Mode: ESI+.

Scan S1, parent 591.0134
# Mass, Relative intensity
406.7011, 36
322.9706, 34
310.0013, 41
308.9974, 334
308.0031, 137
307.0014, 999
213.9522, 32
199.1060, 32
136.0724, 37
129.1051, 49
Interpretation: Composition C20H18Cl2N8NaO4S2+; not identified further. A better scan would help confirm this. Retention 3.4 min.

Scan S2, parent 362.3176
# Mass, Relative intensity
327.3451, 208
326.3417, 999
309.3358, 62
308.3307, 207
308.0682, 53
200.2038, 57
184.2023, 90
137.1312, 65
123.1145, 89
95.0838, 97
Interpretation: Best ion formula, uncertain: C21H45ClNO+. Retention 8.9 min.
Peak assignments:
- m/z 137.1312 C10H17+
- m/z 308.3307 C21H42N+ loss of H3ClO
- m/z 326.3417 C21H44NO+ loss of HCl
Ranked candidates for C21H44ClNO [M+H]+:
- 18-(chloroamino)-4,6,9-trimethyloctadecan-1-ol, CC(CCCCCCCCCNCl)CCC(C)CC(C)CCCO (15%)
- 6-chloro-4-(dimethylamino)nonadecan-2-ol, CCCCCCCCCCCCCC(Cl)CC(CC(C)O)N(C)C (6%)
- 6-chloro-4-(diethylamino)heptadecan-2-ol, CCCCCCCCCCCC(Cl)CC(CC(C)O)N(CC)CC (4%)
- other (75%)

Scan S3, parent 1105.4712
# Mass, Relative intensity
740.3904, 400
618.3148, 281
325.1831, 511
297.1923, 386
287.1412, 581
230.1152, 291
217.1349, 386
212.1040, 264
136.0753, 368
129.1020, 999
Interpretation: Unassigned. Retention 5.5 min.

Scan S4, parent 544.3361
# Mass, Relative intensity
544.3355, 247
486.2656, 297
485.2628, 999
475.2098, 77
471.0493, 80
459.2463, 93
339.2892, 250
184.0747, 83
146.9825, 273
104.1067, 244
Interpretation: Best ion formula, uncertain: C26H52NNaO7P+. Class: Glycerophospholipids. Retention 8.9 min.
Peak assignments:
- m/z 104.1067 C5H14NO+
- m/z 146.9825 C2H5NaO4P+
- m/z 459.2463 C21H41NaO7P+ loss of C5H11N
- m/z 485.2628 C23H43NaO7P+ loss of C3H9N
- m/z 544.3355 C26H52NNaO7P+ (precursor)

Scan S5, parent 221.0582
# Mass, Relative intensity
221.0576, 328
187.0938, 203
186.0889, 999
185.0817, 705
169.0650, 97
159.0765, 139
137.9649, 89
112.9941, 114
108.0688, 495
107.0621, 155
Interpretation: Ion C10H10ClN4+, likely [M+H]+ of C10H9ClN4; structure open. Retention 0.5 min.
Peak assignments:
- m/z 185.0817 C10H9N4+ loss of HCl
- m/z 221.0576 C10H10ClN4+ (precursor)

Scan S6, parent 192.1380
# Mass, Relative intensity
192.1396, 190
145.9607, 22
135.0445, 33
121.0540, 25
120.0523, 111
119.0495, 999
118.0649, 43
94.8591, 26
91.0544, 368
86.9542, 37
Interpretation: Composition C12H18NO+; not identified further. Class: Benzene and substituted derivatives. A better scan would help confirm this. Retention 6.0 min.
Peak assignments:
- m/z 91.0544 C7H7+
- m/z 118.0649 C8H8N+ loss of C4H10O
- m/z 119.0495 C8H7O+ loss of C4H11N
- m/z 192.1396 C12H18NO+ (precursor)

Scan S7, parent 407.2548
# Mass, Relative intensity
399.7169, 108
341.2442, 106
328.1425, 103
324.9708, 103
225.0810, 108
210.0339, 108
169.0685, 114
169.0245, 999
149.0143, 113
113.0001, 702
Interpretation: Unassigned. Retention 9.6 min.

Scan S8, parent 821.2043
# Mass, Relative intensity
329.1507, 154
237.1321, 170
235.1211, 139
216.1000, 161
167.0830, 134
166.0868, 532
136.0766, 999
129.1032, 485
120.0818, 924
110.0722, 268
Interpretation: Small ions: 136.0766 C8H10NO+, 129.1032 C6H13N2O+, 120.0818 C8H10N+. Retention 5.4 min.

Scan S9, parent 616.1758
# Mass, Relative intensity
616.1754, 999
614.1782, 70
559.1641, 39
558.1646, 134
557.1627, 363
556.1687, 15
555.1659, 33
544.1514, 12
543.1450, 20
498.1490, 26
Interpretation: Tentative formulas, best first: C28H30N3O13+, score 0.27. Retention 7.3 min.

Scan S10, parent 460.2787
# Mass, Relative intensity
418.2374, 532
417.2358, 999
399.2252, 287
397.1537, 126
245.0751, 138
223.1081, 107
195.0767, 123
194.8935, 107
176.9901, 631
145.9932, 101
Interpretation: Best ion formula, uncertain: C21H44NNaO6P+. Retention 8.9 min.

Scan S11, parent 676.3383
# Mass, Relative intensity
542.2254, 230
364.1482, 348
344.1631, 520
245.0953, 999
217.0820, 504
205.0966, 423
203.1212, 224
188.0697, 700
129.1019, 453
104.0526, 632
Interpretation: No annotation. Retention 6.4 min.

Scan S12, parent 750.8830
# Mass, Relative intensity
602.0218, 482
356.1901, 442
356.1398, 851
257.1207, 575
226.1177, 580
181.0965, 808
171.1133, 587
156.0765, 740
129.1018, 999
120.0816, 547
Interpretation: Small ions: 120.0816 C8H10N+. Retention 3.7 min.

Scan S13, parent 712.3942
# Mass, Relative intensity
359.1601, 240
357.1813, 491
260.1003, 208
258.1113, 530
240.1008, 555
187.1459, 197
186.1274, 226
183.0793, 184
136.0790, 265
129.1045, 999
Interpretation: No annotation. Retention 5.3 min.

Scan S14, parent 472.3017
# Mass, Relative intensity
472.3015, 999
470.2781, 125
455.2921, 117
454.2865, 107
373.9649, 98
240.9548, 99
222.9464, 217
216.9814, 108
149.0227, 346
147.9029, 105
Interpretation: Composition C26H43NNaO5+; not identified further. A better scan would help confirm this. Retention 7.1 min.

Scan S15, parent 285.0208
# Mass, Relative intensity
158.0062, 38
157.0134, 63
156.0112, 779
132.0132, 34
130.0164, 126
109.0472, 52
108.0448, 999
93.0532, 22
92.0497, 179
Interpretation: Likely Sulfachloropyridazine, Nc1ccc(S(=O)(=O)Nc2ccc(Cl)nn2)cc1 (C10H9ClN4O2S, [M+H]+). Class: Benzene and substituted derivatives. Retention 3.6 min.
Peak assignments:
- m/z 92.0497 C6H6N+
- m/z 108.0448 C6H6NO+
- m/z 130.0164 C4H5ClN3+
- m/z 156.0112 C6H6NO2S+
Ranked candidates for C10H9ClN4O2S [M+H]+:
- Sulfachloropyridazine, Nc1ccc(S(=O)(=O)Nc2ccc(Cl)nn2)cc1 (78%)
- Sulfaclozine, Nc1ccc(S(=O)(=O)Nc2cncc(Cl)n2)cc1 (4%)
- other (18%)

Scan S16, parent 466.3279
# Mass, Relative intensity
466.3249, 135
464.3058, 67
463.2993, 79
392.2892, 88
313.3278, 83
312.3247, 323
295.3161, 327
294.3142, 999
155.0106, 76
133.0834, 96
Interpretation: Ion C23H49NO6P+, likely [M+H]+ of C23H48NO6P; structure open. A better scan would help confirm this. Retention 9.6 min.
Peak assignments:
- m/z 155.0106 C3H8O5P+
- m/z 294.3142 C20H40N+
- m/z 312.3247 C20H42NO+
- m/z 392.2892 C20H43NO4P+ loss of C3H6O2
- m/z 466.3249 C23H49NO6P+ (precursor)

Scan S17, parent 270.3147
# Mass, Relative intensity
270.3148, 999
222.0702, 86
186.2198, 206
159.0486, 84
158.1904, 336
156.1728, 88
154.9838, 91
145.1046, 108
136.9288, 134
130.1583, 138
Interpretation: Best ion formula, uncertain: C18H40N+. May be an in-source fragment. Retention 8.5 min.

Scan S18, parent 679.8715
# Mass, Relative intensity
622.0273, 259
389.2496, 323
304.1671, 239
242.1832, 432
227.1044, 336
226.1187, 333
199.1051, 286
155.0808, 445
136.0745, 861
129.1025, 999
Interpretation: No confident match or formula. Retention 4.6 min.

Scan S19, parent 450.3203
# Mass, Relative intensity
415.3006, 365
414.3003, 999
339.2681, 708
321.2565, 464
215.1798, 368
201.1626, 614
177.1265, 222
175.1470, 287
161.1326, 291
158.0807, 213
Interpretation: Tentatively Glycoursodeoxycholic acid, CC(CCC(=O)NCC(=O)O)C1CCC2C3C(O)CC4CC(O)CCC4(C)C3CCC12C (C26H43NO5, [M+H]+). Class: Steroids and steroid derivatives. Retention 7.0 min.
Peak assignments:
- m/z 158.0807 C7H12NO3+
- m/z 161.1326 C12H17+
- m/z 175.1470 C13H19+
- m/z 177.1265 C12H17O+
- m/z 201.1626 C15H21+
- m/z 215.1798 C16H23+
- m/z 321.2565 C24H33+
- m/z 339.2681 C24H35O+
- m/z 414.3003 C26H40NO3+ loss of 2 H2O
Ranked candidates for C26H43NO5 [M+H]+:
- Glycoursodeoxycholic acid, CC(CCC(=O)NCC(=O)O)C1CCC2C3C(O)CC4CC(O)CCC4(C)C3CCC12C (67%)
- glycodeoxycholic acid, CC(CCC(=O)NCC(=O)O)C1CCC2C3CCC4CC(O)CCC4(C)C3CC(O)C12C (3%)
- other (30%)

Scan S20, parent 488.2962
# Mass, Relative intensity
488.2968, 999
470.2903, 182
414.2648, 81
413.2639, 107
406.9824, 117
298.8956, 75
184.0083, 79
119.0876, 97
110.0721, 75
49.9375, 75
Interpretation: Composition C26H43NNaO6+; not identified further. A better scan would help confirm this. Retention 6.3 min.

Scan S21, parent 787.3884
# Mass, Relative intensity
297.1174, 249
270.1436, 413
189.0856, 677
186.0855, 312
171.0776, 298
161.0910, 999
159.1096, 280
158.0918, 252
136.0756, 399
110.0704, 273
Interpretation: Small ions: 161.0910 C6H13N2O3+. Retention 4.4 min.

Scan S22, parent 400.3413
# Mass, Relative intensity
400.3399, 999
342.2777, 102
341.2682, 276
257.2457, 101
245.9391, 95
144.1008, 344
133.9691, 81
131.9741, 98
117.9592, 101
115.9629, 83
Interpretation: Composition C23H46NO4+; not identified further. Retention 9.2 min.

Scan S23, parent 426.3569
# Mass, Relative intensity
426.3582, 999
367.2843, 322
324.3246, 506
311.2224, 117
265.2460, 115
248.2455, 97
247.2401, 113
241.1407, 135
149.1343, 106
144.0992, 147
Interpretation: Best ion formula, uncertain: C25H48NO4+. Retention 9.4 min.

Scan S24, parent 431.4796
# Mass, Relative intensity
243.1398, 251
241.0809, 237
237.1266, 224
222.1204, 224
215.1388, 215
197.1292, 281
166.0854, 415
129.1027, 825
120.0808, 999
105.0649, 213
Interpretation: Small ions: 120.0808 C8H10N+, 105.0649 C3H9N2O2+. Retention 3.8 min.

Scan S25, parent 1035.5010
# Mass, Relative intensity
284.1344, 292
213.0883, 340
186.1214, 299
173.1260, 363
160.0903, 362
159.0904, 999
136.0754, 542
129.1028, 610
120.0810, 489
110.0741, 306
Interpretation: Small ions: 120.0810 C8H10N+. Retention 7.2 min.

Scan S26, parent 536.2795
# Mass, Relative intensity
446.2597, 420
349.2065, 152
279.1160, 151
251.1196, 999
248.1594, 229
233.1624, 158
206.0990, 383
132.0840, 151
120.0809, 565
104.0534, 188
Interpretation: Small ions: 120.0809 C8H10N+. Retention 4.7 min.

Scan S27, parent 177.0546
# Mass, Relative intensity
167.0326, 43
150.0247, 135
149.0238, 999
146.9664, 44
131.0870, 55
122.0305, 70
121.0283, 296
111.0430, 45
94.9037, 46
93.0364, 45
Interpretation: Composition C10H9O3+; not identified further. A better scan would help confirm this. Retention 7.3 min.
Peak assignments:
- m/z 111.0430 C6H7O2+ loss of C4H2O
- m/z 121.0283 C7H5O2+ loss of C3H4O
- m/z 149.0238 C8H5O3+ loss of C2H4
Ranked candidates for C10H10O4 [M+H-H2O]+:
- Monoethyl phthalate, CCOC(=O)c1ccccc1C(=O)O (32%)
- other (68%)

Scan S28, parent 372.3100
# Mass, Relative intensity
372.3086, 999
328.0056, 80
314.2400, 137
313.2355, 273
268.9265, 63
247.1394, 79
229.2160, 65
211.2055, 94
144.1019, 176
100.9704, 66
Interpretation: Composition C21H42NO4+; not identified further. Retention 8.4 min.

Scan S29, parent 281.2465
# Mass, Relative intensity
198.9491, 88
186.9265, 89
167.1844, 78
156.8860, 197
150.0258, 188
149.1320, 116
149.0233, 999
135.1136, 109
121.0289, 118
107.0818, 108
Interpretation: Best ion formula, uncertain: C18H33O2+. Some main peaks are unassigned, so the spectrum may be mixed. Retention 9.8 min.

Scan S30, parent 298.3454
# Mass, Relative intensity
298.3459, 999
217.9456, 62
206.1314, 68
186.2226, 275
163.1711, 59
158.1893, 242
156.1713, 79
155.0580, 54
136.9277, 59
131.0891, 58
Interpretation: Best ion formula, uncertain: C20H44N+. Retention 9.4 min.

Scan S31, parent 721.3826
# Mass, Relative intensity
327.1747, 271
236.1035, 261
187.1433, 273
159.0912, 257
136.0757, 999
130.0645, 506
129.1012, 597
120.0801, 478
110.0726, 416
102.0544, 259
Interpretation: Small ions: 102.0544 C4H8NO2+. Retention 5.5 min.

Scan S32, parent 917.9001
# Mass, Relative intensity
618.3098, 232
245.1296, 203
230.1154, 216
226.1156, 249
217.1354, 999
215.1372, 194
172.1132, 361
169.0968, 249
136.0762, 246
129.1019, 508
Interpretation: Small ions: 172.1132 C12H14N+. Retention 5.6 min.

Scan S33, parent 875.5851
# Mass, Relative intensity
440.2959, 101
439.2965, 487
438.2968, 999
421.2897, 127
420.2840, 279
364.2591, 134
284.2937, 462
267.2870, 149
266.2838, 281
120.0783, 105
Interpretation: Best ion formula, uncertain: C42H89N2O12P2+. This ion alone may not settle the call. Retention 8.9 min.
Peak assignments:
- m/z 266.2838 C18H36N+
- m/z 284.2937 C18H38NO+
- m/z 364.2591 C18H39NO4P+

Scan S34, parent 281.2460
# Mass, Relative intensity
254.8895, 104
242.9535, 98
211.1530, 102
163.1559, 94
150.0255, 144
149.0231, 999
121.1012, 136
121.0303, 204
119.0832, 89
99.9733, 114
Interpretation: Best ion formula, uncertain: C18H33O2+. A better scan would help confirm this. Some main peaks are unassigned, so the spectrum may be mixed. Retention 9.8 min.

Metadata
Organism or sample type: Homo sapiens
Mass spectrometer: maXis
Preparation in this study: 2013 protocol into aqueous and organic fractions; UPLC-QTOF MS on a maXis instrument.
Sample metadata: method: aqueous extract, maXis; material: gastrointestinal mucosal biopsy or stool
Project: Human dataset
